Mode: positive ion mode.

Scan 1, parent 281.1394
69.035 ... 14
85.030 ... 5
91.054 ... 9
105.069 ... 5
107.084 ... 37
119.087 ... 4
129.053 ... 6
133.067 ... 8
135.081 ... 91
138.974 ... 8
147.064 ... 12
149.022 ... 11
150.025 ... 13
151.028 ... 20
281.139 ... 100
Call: Tentative composition C15H21O5+. This scan alone may not settle the call. (p = 0.79). RT = 0.5 min

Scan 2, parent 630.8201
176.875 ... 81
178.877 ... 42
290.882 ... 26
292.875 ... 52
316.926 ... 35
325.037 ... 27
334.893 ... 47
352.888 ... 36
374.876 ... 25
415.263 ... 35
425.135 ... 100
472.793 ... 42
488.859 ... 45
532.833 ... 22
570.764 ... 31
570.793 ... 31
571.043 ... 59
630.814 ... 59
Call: Likely inorganic or metal-containing ion. (p = 0.65). RT = 0.5 min

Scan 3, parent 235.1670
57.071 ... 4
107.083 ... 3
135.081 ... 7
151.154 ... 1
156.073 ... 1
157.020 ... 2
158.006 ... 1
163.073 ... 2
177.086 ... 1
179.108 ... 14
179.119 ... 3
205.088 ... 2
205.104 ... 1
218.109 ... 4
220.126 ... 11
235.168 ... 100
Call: Tentative composition C15H23O2+. The call may need more than this one scan. RT = 1.4 min

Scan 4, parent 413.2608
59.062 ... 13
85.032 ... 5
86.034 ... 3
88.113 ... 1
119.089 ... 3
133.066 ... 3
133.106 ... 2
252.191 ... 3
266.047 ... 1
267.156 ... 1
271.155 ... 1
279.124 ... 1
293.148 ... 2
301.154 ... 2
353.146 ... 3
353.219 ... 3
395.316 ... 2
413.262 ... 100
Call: Small ions: 88.113 C5H14N+. No formula scored well. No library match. RT = 1.5 min

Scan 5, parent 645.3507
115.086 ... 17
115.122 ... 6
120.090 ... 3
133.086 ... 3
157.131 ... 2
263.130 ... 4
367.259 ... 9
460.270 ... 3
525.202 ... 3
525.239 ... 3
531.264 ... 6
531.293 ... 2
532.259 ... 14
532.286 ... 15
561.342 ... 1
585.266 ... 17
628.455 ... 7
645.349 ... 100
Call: Small ions: 133.086 C6H13O3+, 115.122 C6H15N2+, 115.086 C5H11N2O+. Commonly read as 133.086 (polyethylene glycol unit), though other structures fit. No formula scored well. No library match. RT = 2.2 min

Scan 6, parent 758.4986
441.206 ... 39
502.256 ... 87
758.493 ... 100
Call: Tentative formulas, best first: C40H73NO10P+ 0.11. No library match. RT = 2.3 min

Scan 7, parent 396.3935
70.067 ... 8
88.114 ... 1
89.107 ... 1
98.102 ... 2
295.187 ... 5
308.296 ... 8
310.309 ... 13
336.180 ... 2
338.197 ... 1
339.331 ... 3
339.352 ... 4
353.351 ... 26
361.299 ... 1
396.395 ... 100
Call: Tentative formulas, best first: C24H50N3O+ 0.09. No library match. RT = 2.5 min

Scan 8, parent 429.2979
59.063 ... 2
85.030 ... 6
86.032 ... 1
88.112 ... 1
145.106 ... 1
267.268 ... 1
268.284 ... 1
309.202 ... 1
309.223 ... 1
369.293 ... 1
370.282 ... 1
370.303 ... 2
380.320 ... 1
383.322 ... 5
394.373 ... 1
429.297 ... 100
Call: Tentative composition C25H42NaO4+. This ion alone may not settle the call. RT = 2.9 min

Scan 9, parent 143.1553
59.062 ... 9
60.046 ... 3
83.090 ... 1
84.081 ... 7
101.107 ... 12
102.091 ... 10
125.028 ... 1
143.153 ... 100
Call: Mass differences fit C3H9N to 84.081. Small ions: 101.107 C5H13N2+, 84.081 C5H10N+. Commonly read as 84.081 (lysine or pipecolate immonium), though other structures fit. No formula scored well. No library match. RT = 3.4 min

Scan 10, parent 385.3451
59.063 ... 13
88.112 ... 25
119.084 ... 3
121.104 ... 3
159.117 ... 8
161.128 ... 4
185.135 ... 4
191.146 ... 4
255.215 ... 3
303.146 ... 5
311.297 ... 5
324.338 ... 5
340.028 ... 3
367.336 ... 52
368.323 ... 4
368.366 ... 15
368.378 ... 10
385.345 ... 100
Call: Mass differences fit H2O to 367.336. Fragments: 367.336 C27H43+, 159.117 C12H15+. Tentative composition C27H45O+. RT = 3.7 min

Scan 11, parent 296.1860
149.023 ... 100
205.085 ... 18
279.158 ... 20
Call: Assigned ions: 279.158 C16H23O4+, 149.023 C8H5O3+. Likely Dibutyl phthalate, CCCCOC(=O)c1ccccc1C(=O)OCCCC or a close isomer (C16H22O4, [M+NH4]+). Likely class: Benzene and substituted derivatives. (p = 0.90). RT = 4.4 min.
Ranked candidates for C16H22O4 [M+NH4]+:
  Dibutyl phthalate, CCCCOC(=O)c1ccccc1C(=O)OCCCC (45%)
  Diisobutyl phthalate, CC(C)COC(=O)c1ccccc1C(=O)OCC(C)C (3%)
  other (52%)

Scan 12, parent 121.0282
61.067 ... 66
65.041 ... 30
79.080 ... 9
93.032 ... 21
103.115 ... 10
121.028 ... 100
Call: Tentative composition C7H5O2+. The call may need more than this one scan. RT = 5.1 min

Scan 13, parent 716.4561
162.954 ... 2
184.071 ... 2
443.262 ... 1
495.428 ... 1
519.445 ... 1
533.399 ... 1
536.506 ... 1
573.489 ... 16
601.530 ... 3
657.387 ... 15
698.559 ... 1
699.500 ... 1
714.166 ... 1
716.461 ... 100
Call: Assigned ions: 657.387 C36H59NaO7P+, 573.489 C37H65O4+, 536.506 C34H66NO3+. Tentative composition C39H68NNaO7P+. RT = 5.4 min

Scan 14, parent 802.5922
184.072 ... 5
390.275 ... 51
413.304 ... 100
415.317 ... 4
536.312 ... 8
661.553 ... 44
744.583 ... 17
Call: Assigned ions: 661.553 C38H78O6P+, 390.275 C20H41NO4P+. Tentatively the lipid PC 36:2;O (C44H85NO9P, [M]+). (p = 0.62). RT = 7.1 min

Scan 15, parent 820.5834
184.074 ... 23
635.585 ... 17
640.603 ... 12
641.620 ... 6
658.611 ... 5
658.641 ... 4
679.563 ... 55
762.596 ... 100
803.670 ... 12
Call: Mass differences fit C2H8NO4P to 679.563. Peaks explained: 658.611 C43H80NO3+, 641.620 C44H81O2+, 640.603 C43H78NO2+, 184.074 C5H15NO4P+. Tentative composition C47H83NO8P+. RT = 7.6 min

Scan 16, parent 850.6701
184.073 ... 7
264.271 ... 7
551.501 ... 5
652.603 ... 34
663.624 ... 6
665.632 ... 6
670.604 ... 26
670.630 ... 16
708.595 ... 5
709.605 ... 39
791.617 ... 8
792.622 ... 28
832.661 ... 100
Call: Mass differences fit H2O to 832.661. Likely the lipid HexCer 42:1;O3 (C48H93NO9, [M+Na]+). This ion alone may not settle the call. (p = 0.90). RT = 7.6 min

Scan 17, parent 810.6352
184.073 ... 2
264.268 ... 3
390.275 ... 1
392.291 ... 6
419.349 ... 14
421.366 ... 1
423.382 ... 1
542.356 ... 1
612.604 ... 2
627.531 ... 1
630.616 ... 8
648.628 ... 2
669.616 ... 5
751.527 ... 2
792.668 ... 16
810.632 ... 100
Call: Mass differences fit C2H8NO4P to 669.616. Tentative composition C47H89NO7P+. This ion alone may not settle the call. RT = 8.5 min

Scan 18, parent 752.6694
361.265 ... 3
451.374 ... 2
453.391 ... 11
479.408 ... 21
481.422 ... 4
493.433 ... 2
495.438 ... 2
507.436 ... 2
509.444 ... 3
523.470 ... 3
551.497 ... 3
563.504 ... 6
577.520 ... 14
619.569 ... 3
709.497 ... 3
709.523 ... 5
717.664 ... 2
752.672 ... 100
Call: No formula scored well. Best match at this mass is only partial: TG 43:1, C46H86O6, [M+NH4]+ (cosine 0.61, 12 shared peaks). RT = 9.7 min

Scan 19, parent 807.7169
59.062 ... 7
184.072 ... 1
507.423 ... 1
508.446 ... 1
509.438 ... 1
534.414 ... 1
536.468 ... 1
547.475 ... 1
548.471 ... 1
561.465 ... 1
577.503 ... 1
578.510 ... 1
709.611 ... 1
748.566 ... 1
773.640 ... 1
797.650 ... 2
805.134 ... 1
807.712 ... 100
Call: The ion is C49H95N2O6+. This ion alone may not settle the call. RT = 9.8 min

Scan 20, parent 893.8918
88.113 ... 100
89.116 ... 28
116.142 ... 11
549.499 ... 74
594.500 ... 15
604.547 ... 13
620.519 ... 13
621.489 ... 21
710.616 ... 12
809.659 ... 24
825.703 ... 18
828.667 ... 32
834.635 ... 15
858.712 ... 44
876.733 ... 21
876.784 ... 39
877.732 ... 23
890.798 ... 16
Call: Small ions: 116.142 C7H18N+, 88.113 C5H14N+. No formula scored well. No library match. RT = 10.1 min

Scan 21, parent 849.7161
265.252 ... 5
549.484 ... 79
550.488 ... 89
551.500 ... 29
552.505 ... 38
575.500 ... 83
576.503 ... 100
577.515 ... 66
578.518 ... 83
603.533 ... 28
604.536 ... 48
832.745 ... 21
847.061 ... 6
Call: Fragments: 603.533 C39H71O4+, 575.500 C37H67O4+, 551.500 C35H67O4+, 549.484 C35H65O4+. Tentative composition C52H97O8+. Some main peaks are unassigned, so the spectrum may be mixed. RT = 10.3 min

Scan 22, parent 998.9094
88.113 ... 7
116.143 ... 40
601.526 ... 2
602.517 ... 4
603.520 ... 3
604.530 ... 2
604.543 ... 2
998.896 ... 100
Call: Small ions: 116.143 C7H18N+, 88.113 C5H14N+. No formula scored well. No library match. RT = 10.5 min

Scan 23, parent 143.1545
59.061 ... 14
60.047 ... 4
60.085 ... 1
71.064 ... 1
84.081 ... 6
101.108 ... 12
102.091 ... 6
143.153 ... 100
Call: Mass differences fit C3H6 to 101.108, C3H9N to 84.081. Main product ions: 101.108 C5H13N2+, 84.081 C5H10N+. Ion C8H19N2+, likely [M+H]+ of C8H18N2; structure open. RT = 10.8 min

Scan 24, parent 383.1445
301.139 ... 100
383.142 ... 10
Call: Tentative formulas, best first: C17H23N2O8+ 0.20. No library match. RT = 11.3 min

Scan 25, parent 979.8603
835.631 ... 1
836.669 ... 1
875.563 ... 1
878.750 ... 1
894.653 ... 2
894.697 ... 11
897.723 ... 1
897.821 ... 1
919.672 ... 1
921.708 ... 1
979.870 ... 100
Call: Tentative composition C62H116NaO6+. This ion alone may not settle the call. RT = 11.5 min

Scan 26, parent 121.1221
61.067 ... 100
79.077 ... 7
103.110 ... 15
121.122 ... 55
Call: Tentative composition C6H17O2+. Some main peaks are unassigned, so the spectrum may be mixed. RT = 13.8 min

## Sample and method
Source: Mus musculus
Strain: C57BL/6
Material: sciatic nerve
Treatment: high-fat diet plus streptozotocin
Time: 16 weeks of age
Project: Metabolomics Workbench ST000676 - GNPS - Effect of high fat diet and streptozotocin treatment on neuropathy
